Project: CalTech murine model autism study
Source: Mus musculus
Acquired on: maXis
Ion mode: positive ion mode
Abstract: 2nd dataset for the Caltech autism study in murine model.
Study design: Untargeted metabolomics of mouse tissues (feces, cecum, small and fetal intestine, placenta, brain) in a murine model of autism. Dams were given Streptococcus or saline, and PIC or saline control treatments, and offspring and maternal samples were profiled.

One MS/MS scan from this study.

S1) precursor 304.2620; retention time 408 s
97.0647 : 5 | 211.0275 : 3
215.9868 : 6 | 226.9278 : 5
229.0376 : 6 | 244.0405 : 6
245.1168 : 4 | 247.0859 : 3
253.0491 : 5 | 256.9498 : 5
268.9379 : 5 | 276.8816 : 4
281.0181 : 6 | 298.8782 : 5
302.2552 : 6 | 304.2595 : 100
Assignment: Ion formula C18H35NNaO+; adduct and structure open. Another ion of the same compound would help confirm this.
